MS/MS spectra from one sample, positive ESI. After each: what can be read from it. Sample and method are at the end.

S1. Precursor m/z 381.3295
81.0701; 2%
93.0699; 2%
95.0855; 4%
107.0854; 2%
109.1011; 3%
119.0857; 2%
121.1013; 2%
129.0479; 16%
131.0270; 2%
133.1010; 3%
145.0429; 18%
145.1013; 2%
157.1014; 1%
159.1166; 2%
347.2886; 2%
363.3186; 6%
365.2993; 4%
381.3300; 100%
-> Small ions: 159.1166 C12H15+, 121.1013 C9H13+, 119.0857 C9H11+, 109.1011 C8H13+, 107.0854 C8H11+, 95.0855 C7H11+, 93.0699 C7H9+, 81.0701 C6H9+. Eluted at 10.6 min.

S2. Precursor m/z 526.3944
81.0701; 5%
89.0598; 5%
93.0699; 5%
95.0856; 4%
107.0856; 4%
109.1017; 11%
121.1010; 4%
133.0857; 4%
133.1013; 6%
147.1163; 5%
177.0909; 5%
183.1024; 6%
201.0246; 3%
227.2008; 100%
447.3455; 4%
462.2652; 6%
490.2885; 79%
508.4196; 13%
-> Small ions: 109.1017 C8H13+, 93.0699 C7H9+, 81.0701 C6H9+. Eluted at 10.6 min.

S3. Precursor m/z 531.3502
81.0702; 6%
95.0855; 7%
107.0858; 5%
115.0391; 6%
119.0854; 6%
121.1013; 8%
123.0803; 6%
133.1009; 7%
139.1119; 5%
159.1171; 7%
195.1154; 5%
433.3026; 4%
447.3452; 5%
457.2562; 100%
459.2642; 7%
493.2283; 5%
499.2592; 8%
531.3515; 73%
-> Small ions: 159.1171 C12H15+, 123.0803 C8H11O+, 121.1013 C9H13+, 119.0854 C9H11+, 115.0391 C5H7O3+, 107.0858 C8H11+, 95.0855 C7H11+, 81.0702 C6H9+. Eluted at 10.6 min.

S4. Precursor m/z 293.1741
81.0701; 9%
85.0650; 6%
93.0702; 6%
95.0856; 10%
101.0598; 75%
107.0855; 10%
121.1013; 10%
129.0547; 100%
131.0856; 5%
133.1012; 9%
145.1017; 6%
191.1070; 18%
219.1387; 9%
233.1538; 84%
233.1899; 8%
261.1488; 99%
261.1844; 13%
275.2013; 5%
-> Small ions: 131.0856 C10H11+, 129.0547 C6H9O3+, 121.1013 C9H13+, 107.0855 C8H11+, 101.0598 C5H9O2+, 95.0856 C7H11+, 93.0702 C7H9+, 85.0650 C5H9O+, 81.0701 C6H9+. Eluted at 10.6 min.

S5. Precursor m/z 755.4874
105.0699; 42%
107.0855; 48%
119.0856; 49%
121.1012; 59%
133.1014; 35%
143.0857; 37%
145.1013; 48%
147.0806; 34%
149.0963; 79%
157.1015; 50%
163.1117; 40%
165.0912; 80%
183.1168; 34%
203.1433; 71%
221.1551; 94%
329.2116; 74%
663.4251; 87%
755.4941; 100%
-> Small ions: 163.1117 C11H15O+, 149.0963 C10H13O+, 143.0857 C11H11+, 121.1012 C9H13+, 119.0856 C9H11+, 107.0855 C8H11+, 105.0699 C8H9+. Eluted at 10.6 min.

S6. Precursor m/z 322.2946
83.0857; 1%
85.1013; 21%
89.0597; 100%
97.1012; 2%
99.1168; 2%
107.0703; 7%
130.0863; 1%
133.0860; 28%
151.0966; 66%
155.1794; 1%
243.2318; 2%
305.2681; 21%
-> Small ions: 151.0966 C6H15O4+, 107.0703 C4H11O3+, 89.0597 C4H9O2+, 85.1013 C6H13+. Often a marker: 89.0597 (polyethylene glycol unit); isomers are possible. Eluted at 10.6 min.

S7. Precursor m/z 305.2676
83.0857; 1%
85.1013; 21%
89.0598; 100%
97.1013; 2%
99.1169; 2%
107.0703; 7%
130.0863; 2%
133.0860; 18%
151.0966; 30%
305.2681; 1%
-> Small ions: 151.0966 C6H15O4+, 107.0703 C4H11O3+, 89.0598 C4H9O2+, 85.1013 C6H13+. Often a marker: 89.0598 (polyethylene glycol unit); isomers are possible. Eluted at 10.7 min.

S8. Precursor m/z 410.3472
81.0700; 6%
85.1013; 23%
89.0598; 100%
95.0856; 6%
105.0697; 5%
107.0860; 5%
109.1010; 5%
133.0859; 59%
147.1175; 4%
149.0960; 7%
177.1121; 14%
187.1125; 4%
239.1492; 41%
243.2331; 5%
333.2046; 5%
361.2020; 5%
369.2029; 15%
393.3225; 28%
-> Small ions: 149.0960 C10H13O+, 109.1010 C8H13+, 107.0860 C8H11+, 105.0697 C8H9+, 95.0856 C7H11+, 89.0598 C4H9O2+, 85.1013 C6H13+, 81.0700 C6H9+. Often a marker: 89.0598 (polyethylene glycol unit); isomers are possible. Eluted at 10.7 min.

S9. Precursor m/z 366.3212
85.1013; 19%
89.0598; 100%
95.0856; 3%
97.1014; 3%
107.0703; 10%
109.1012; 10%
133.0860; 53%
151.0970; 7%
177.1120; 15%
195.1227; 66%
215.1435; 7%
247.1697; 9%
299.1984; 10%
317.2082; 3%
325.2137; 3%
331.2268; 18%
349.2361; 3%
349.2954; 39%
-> Small ions: 109.1012 C8H13+, 107.0703 C4H11O3+, 89.0598 C4H9O2+, 85.1013 C6H13+. Often a marker: 89.0598 (polyethylene glycol unit); isomers are possible. Eluted at 10.7 min.

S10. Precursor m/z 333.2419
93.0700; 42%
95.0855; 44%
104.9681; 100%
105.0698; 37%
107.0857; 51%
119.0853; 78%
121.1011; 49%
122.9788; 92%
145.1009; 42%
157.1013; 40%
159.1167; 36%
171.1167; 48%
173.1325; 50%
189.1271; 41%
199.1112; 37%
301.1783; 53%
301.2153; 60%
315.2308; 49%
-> Small ions: 173.1325 C13H17+, 171.1167 C13H15+, 159.1167 C12H15+, 121.1011 C9H13+, 119.0853 C9H11+, 107.0857 C8H11+, 105.0698 C8H9+, 95.0855 C7H11+, 93.0700 C7H9+. Eluted at 10.7 min.

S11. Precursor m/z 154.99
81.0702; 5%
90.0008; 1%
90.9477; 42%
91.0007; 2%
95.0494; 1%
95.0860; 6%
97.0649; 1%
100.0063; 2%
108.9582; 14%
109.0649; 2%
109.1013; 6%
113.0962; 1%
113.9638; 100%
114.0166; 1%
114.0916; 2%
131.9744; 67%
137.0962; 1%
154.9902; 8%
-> Probably not a sample metabolite as such: iron adduct ion, FeC4H7N2O+. Eluted at 10.8 min.

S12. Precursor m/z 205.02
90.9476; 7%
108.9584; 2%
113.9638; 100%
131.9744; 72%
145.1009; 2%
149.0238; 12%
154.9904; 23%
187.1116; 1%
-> Reads as inorganic or metal-containing ion. Eluted at 10.8 min.

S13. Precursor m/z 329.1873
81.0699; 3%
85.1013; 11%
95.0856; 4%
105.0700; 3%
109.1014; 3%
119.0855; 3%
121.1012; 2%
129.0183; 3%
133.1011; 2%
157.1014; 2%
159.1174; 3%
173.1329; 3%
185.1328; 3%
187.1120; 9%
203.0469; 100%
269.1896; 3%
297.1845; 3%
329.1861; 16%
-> Small ions: 85.1013 C6H13+. Eluted at 10.8 min.

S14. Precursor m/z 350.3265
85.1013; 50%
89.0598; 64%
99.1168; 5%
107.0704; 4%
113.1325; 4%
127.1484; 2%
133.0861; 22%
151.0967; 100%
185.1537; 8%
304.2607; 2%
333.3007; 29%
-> Small ions: 151.0967 C6H15O4+, 89.0598 C4H9O2+, 85.1013 C6H13+. Often a marker: 89.0598 (polyethylene glycol unit); isomers are possible. Eluted at 10.8 min.

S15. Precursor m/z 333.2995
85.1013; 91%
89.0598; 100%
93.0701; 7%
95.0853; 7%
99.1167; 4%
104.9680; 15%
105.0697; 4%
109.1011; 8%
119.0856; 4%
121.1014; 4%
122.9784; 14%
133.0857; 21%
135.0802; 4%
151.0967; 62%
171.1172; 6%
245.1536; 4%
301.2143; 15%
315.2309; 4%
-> Small ions: 151.0967 C6H15O4+, 109.1011 C8H13+, 95.0853 C7H11+, 93.0701 C7H9+, 89.0598 C4H9O2+, 85.1013 C6H13+. Often a marker: 89.0598 (polyethylene glycol unit); isomers are possible. Eluted at 10.8 min.

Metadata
Source given for the study: environmental samples
Instrument: Q Exactive
Study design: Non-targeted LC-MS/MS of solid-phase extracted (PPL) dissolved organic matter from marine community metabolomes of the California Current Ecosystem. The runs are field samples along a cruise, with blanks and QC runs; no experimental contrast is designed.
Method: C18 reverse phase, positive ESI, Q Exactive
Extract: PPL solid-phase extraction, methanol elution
Latitude and longitude as deposited: 34.85 N, 121.45 W
Material: seawater dissolved organic matter
Title: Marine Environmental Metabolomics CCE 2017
